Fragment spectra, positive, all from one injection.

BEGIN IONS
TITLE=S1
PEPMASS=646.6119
628.6016 290 C42H78NO2+ (loss of H2O)
264.2685 999 C18H34N+
252.2679 103 C17H34N+
109.1012 36
81.0703 36
END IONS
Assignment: Probably Cer 42:3;O2, C42H79NO3, as [M+H]+. Retention 1318 s.

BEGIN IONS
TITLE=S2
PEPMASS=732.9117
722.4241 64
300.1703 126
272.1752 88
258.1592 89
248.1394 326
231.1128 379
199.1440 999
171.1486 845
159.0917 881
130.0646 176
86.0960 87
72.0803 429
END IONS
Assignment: Small ions: 86.0960 C5H12N+, 72.0803 C4H10N+. No confident formula. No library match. Retention 677 s.

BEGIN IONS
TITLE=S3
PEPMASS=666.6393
648.6262 335 C42H82NO3+ (loss of H2O)
282.2794 180 C18H36NO+
264.2683 999 C18H34N+
252.2679 255 C17H34N+
108.0857 39
END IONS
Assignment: Tentatively the lipid Cer 42:1;O3 (C42H83NO4, [M+H]+). Retention 1212 s.

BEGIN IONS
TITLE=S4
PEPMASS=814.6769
811.5571 390
796.6634 260 C47H90NO8+ (loss of H2O)
264.2688 999 C18H34N+
252.2684 252 C17H34N+
175.1327 166 C9H19O3+
117.0908 244 C6H13O2+
99.0800 118 C6H11O+
81.0307 40
END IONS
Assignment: Probably HexCer 41:1;O3, C47H91NO9, as [M+H]+. Retention 1195 s.

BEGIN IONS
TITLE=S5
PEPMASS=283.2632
247.2425 999 C18H31+ (loss of 2 H2O)
153.1272 411 C10H17O+ (loss of C8H18O)
135.1165 719 C10H15+ (loss of C8H20O2)
121.1011 379 C9H13+ (loss of C9H22O2)
109.1018 442 C8H13+ (loss of C10H22O2)
97.1015 610 C7H13+ (loss of C11H22O2)
95.0849 949 C7H11+ (loss of C11H24O2)
88.0756 483
83.0850 536 C6H11+
END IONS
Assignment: Tentatively the lipid FA 18:1 (C18H34O2, [M+H]+). Retention 968 s.

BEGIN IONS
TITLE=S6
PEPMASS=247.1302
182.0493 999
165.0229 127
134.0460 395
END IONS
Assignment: Tentative composition C11H15N6O+. Much of the strong signal is not assigned to this ion. Retention 433 s.

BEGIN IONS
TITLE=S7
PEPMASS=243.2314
243.2317 999 C15H31O2+ precursor
223.2063 46
187.1692 61 C11H23O2+ (loss of C4H8)
167.1430 29
153.1267 34
139.1112 46
125.0955 49 C8H13O+ (loss of C7H18O)
121.1013 38 C9H13+ (loss of C6H18O2)
109.1010 41 C8H13+ (loss of C7H18O2)
103.0749 97 C5H11O2+ (loss of C10H20)
97.1009 55 C7H13+ (loss of C8H18O2)
95.0857 82 C7H11+ (loss of C8H20O2)
89.0592 128
85.1008 147 C6H13+ (loss of C9H18O2)
81.0692 61 C6H9+ (loss of C9H22O2)
71.0850 98 C5H11+ (loss of C10H20O2)
END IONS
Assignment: Tentatively the lipid FA 15:0 (C15H30O2, [M+H]+). Retention 890 s.

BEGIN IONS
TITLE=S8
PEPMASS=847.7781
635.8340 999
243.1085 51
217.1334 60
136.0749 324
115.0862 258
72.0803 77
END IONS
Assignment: Small ions: 115.0862 C5H11N2O+, 72.0803 C4H10N+. No confident formula. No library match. Retention 683 s.

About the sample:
Mass spectrometer: impact II
Study design: Three clinical Burkholderia cenocepacia strains were grown in synthetic cystic fibrosis sputum medium (SCFM2) and LB, with or without trimethoprim, and harvested at 24 and 48 h. The study compares secondary metabolite production across medium, antibiotic and strain.
Time: 24 h
Run type: medium control
Medium: SCFM2
Extract: ethyl acetate liquid-liquid
Dose: 30 uM
Data set: Burkholderia trimethoprim SCFM2vsLB
Tags: Burkholderia cenocepacia, artificial CF sputum media, trimethoprim
